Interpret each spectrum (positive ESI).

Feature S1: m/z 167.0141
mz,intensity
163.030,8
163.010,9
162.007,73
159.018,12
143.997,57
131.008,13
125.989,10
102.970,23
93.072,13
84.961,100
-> Likely manganese adduct ion: MnC6H10NO+. Eluted at 2.9 min.

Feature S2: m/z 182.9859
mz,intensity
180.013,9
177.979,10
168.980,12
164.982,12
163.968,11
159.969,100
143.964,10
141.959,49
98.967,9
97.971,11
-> Likely inorganic or metal-containing ion. A better scan would help confirm this. Eluted at 3.1 min.

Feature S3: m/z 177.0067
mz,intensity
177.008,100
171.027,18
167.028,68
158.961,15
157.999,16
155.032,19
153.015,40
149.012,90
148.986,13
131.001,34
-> Neutral losses: CO to 149.012, CH2O2 to 131.001. Formula: undetermined. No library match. Eluted at 3.5 min.

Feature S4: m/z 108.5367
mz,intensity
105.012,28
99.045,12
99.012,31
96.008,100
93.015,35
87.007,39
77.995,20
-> Formula: undetermined. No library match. Eluted at 3.9 min.

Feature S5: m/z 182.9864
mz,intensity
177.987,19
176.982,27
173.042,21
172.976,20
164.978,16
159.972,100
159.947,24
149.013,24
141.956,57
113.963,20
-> Likely inorganic or metal-containing ion. A better scan would help confirm this. Eluted at 4.3 min.

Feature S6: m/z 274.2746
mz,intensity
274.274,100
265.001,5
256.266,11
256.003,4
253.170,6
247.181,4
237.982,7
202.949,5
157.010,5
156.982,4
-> Ion formula probably C16H36NO2+. A better scan would help confirm this. Eluted at 5.3 min.

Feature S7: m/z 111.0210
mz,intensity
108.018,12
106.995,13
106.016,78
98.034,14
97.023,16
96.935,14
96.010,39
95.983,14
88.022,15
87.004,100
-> Formula: undetermined. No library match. Eluted at 6.6 min.

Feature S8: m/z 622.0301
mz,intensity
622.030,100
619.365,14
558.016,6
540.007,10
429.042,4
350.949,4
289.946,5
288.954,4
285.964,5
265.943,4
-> Neutral losses: CH2O2 + H2O to 558.016. Formula: undetermined. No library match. Eluted at 7.5 min.

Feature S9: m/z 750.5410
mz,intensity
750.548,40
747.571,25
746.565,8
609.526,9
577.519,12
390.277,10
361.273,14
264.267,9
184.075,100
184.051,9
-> Ion formula probably C43H77NO7P+. Eluted at 9.0 min.
Peaks:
- 184.075: C12H10NO+
- 264.267: C18H34N+
- 361.273: C23H37O3+
- 577.519: C37H69O4+
- 609.526: C41H69O3+
- 750.548: C43H77NO7P+ (precursor)

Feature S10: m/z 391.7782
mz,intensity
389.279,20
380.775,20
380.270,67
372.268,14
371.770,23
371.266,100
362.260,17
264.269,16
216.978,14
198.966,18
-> Neutral losses: HF to 371.770. Formula: undetermined. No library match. Eluted at 9.1 min.

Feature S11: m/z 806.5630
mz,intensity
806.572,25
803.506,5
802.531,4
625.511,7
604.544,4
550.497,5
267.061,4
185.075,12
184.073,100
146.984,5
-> Likely the lipid PC 38:6 (C46H80NO8P, [M+H]+). Eluted at 9.3 min.
Peaks:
- 146.984: C4H4O4P+
- 184.073: C5H15NO4P+
- 806.572: C46H81NO8P+ (precursor)

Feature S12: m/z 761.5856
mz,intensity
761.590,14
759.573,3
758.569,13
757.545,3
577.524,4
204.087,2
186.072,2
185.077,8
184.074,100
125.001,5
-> A weak lead: PC 34:1, C42H82NO8P, [M+H]+. What was isolated is the M+1 isotope of that ion. Eluted at 9.5 min.

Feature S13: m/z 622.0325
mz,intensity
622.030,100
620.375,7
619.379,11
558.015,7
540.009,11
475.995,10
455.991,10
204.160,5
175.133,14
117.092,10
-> Neutral losses: CH2O2 + H2O to 558.015. Formula: undetermined. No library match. Eluted at 10.2 min.

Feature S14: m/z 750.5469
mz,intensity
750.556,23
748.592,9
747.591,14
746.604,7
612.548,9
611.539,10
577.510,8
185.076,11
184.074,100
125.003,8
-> Ion formula probably C40H81NO7PS+. A better scan would help confirm this. Eluted at 11.0 min.
Peaks:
- 184.074: C5H15NO4P+
- 611.539: C38H75O3S+
- 612.548: C37H75NO3P+

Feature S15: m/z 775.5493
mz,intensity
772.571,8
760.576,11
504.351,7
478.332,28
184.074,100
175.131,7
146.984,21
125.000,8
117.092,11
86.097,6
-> Formula: undetermined. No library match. Eluted at 11.7 min.

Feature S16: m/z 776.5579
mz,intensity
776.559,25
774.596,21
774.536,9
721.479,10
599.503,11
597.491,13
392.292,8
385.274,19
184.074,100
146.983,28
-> Ion formula probably C45H79NO7P+. Likely class: Glycerophospholipids. Eluted at 12.0 min.
Peaks:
- 146.983: C4H4O4P+
- 385.274: C25H37O3+
- 599.503: C39H67O4+
- 776.559: C45H79NO7P+ (precursor)

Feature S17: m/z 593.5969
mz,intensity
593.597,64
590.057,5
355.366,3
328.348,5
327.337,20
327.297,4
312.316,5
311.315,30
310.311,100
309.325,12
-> Tentatively CCCCCCCCCCCCCCCCCC(=O)NCCNC(=O)CCCCCCCCCCCCCCCCC or a related isomer (C38H76N2O2, [M+H]+). Likely class: Fatty Acyls. Eluted at 12.7 min.
Possible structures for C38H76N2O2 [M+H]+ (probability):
- 0.62 CCCCCCCCCCCCCCCCCC(=O)NCCNC(=O)CCCCCCCCCCCCCCCCC
- 0.38 not listed
Peaks:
- 309.325: C20H41N2+
- 310.311: C20H40NO+
- 327.337: C20H43N2O+
- 593.597: C38H77N2O2+ (precursor)

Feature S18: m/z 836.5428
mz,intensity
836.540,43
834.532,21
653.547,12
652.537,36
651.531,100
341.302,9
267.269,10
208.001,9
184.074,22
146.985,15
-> Ion formula probably C46H79NO10P+. Eluted at 14.6 min.

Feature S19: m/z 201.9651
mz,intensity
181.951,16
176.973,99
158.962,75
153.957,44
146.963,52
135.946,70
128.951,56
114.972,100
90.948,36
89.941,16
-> Likely inorganic or metal-containing ion. Eluted at 15.0 min.

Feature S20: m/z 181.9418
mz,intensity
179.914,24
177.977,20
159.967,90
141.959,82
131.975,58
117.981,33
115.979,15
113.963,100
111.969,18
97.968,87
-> Likely inorganic or metal-containing ion. Eluted at 15.0 min.

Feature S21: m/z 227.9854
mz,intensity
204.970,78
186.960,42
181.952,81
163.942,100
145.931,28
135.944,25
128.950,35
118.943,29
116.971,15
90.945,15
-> Likely inorganic or metal-containing ion. Eluted at 15.0 min.

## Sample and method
Acquired on: maXis
Run type: blank
Title: CalTech murine model autism study
Tags: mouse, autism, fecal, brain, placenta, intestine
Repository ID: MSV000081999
